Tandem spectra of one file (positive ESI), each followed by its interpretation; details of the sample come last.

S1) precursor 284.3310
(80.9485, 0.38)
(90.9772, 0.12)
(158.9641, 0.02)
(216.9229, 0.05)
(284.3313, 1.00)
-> Likely inorganic or metal-containing ion. Elutes at 13.0 min.

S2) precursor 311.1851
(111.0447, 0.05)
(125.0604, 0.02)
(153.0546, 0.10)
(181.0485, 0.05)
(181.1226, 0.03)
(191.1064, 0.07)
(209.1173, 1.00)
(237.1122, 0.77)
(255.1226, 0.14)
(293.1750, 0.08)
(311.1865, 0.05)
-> C17H27O5+; most likely C17H26O5 as [M+H]+. No structure assigned. Elutes at 13.7 min.
Assigned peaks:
- 111.0447: C6H7O2+
- 153.0546: C8H9O3+ loss of C9H18O2
- 191.1064: C12H15O2+ loss of C5H12O3
- 209.1173: C12H17O3+ loss of C5H10O2
- 237.1122: C13H17O4+ loss of C4H10O
- 255.1226: C13H19O5+ loss of C4H8
- 293.1750: C17H25O4+ loss of H2O
- 311.1865: precursor

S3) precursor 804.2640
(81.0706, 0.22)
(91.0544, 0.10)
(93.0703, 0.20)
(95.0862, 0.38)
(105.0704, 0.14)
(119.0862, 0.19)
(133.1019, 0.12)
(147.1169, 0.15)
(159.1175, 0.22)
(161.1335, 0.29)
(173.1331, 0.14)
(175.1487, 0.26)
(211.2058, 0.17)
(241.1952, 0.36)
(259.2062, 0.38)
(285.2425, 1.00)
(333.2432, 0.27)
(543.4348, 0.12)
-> Low-mass fragments fit 173.1331 C13H17+, 159.1175 C12H15+, 147.1169 C11H15+, 119.0862 C9H11+, 105.0704 C8H9+, 95.0862 C7H11+, 93.0703 C7H9+, 91.0544 C7H7+, 81.0706 C6H9+. No confident formula. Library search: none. Elutes at 12.5 min.

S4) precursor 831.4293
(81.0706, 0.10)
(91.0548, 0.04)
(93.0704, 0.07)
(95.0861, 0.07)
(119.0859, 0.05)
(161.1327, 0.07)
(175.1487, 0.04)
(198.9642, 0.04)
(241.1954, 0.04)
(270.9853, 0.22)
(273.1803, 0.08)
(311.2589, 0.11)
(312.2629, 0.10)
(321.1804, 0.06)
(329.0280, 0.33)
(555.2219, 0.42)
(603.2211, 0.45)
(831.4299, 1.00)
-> Low-mass fragments fit 161.1327 C12H17+, 119.0859 C9H11+, 95.0861 C7H11+, 93.0704 C7H9+, 91.0548 C7H7+. No confident formula. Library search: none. Elutes at 13.0 min.

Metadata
Source given for the study: environmental samples
Mass spectrometer: Q Exactive
Preparation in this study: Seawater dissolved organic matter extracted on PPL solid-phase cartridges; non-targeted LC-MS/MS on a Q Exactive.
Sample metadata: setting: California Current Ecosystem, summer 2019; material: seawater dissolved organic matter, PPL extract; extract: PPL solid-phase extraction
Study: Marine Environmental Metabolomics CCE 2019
